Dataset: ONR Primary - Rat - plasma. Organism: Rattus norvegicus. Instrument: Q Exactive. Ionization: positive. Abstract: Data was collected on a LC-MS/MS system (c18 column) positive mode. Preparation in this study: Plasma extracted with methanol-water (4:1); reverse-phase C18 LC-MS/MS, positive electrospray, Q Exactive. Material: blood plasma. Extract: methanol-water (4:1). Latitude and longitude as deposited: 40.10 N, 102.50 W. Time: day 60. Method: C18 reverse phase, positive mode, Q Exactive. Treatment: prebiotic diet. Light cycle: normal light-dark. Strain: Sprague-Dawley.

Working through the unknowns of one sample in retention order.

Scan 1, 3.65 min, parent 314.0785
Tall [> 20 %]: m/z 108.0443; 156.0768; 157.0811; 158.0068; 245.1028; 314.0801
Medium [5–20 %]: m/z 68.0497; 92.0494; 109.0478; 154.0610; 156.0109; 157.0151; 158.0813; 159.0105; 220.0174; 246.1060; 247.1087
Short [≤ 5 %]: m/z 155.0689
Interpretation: No confident formula. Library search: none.

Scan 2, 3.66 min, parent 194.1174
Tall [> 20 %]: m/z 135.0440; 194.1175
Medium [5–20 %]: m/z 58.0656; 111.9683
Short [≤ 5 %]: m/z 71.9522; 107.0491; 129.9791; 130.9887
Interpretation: Tentatively (4-carboxyphenyl)methyl-trimethylazanium, C[N+](C)(C)Cc1ccc(C(=O)O)cc1 or a related isomer (C11H16NO2, [M]+).
Peak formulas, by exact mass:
  m/z 194.1175 C11H16NO2+ precursor
  m/z 135.0440 C8H7O2+
  m/z 58.0656 C3H8N+
Chance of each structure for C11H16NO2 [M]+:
  (4-carboxyphenyl)methyl-trimethylazanium, C[N+](C)(C)Cc1ccc(C(=O)O)cc1, p=41%
  (3-carboxyphenyl)methyl-trimethylazanium, C[N+](C)(C)Cc1cccc(C(=O)O)c1, p=6%
  not listed, p=53%

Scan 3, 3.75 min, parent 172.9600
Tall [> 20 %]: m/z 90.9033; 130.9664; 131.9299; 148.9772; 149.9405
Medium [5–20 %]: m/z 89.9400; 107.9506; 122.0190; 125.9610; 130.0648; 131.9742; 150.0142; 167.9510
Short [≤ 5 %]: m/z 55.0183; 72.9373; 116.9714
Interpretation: Reads as inorganic or metal-containing ion.

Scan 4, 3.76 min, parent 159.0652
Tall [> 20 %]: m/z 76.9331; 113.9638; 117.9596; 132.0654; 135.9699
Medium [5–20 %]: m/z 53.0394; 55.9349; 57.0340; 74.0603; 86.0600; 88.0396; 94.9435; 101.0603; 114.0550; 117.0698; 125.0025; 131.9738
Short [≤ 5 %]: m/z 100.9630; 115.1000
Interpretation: Tentative composition C7H11O4+. A better scan would help confirm this. Much of the strong signal is not assigned to this ion.

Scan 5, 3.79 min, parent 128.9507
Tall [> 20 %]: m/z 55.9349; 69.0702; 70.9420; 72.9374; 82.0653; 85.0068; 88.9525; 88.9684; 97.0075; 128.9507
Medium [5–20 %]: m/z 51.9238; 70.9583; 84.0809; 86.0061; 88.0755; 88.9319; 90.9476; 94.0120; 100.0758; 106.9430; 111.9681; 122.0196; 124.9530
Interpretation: Probably not a sample metabolite as such: iron adduct ion, FeC2H3NO2+.

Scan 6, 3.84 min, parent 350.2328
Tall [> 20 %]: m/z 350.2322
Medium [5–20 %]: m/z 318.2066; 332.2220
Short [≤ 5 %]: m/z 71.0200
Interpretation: Tentative composition C20H32NO4+.
Peak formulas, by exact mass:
  m/z 350.2322 C20H32NO4+ precursor
  m/z 332.2220 C20H30NO3+
  m/z 318.2066 C19H28NO3+

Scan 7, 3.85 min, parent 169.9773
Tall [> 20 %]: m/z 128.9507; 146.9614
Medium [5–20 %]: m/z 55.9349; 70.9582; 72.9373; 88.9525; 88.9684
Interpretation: Reads as inorganic or metal-containing ion.

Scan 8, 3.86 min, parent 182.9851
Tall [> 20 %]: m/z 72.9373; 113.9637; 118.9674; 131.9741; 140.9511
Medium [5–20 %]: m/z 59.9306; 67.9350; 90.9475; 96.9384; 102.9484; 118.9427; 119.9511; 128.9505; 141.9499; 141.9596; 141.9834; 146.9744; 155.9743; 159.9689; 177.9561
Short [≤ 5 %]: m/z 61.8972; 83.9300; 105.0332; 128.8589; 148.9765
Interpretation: Reads as inorganic or metal-containing ion.

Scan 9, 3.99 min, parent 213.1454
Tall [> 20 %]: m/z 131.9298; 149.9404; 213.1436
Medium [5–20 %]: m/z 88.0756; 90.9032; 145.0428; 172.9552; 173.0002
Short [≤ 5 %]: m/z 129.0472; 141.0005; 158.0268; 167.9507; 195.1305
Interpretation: Reads as inorganic or metal-containing ion.

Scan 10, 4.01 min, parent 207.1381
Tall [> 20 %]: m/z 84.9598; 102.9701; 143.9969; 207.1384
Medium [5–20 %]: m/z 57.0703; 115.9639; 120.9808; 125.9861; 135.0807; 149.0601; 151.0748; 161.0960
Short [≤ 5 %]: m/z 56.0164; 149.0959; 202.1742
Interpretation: Tentative composition C13H19O2+. Another ion of the same compound would help confirm this. Much of the strong signal is not assigned to this ion.

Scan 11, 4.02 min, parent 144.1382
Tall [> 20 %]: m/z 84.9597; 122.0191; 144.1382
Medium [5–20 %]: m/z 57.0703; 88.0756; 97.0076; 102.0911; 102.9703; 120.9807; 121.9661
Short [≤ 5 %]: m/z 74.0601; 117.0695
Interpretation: C8H18NO+; most likely C8H17NO as [M+H]+. No structure assigned. Much of the strong signal is not assigned to this ion.

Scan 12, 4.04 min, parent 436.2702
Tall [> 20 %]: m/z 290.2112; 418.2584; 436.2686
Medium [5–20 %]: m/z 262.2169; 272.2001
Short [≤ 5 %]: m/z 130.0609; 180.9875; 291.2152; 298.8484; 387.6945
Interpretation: C24H38NO6+; most likely C24H37NO6 as [M+H]+. No structure assigned.
Peak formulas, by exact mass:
  m/z 436.2686 C24H38NO6+ precursor
  m/z 418.2584 C24H36NO5+
  m/z 290.2112 C18H28NO2+
  m/z 272.2001 C18H26NO+
  m/z 262.2169 C17H28NO+

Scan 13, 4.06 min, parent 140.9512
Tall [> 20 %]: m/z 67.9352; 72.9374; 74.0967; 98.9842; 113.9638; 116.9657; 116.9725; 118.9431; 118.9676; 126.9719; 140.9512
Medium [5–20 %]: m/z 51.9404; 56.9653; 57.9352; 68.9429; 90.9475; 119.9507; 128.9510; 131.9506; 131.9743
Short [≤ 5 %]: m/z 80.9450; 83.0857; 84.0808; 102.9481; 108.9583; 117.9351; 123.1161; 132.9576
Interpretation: Reads as inorganic or metal-containing ion.

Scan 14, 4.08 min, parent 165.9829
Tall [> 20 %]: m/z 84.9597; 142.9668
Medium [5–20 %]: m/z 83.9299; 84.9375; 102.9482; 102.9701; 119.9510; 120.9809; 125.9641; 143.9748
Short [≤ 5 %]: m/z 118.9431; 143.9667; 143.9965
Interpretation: Reads as inorganic or metal-containing ion.

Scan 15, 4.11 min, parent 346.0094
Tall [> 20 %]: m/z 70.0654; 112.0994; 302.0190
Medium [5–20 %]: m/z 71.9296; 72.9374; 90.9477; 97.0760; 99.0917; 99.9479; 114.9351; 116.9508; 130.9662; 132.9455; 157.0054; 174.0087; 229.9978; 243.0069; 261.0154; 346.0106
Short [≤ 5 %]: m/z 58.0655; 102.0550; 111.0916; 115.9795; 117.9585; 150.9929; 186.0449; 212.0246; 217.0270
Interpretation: Probably not a sample metabolite as such: iron adduct ion, FeC10H14N2O8+.

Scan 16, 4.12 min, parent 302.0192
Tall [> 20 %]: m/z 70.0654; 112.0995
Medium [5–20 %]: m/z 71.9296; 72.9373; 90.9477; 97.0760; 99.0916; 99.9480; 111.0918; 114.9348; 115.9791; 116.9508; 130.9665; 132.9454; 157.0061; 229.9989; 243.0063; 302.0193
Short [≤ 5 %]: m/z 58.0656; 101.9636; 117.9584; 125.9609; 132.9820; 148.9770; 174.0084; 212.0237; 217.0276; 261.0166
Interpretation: No confident formula. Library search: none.

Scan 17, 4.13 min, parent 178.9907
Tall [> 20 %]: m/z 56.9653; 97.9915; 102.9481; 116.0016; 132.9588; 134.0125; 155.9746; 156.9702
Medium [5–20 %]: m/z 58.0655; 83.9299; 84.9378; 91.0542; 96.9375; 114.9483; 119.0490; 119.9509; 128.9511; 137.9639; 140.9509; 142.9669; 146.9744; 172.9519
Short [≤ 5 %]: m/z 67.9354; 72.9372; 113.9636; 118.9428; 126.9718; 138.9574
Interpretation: Reads as inorganic or metal-containing ion.

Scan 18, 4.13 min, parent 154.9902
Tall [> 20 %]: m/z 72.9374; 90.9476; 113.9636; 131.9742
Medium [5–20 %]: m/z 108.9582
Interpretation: Reads as inorganic or metal-containing ion.

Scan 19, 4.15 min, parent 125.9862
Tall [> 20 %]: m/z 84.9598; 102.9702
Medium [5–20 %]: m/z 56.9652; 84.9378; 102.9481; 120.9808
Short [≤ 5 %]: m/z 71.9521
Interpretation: Reads as inorganic or metal-containing ion.
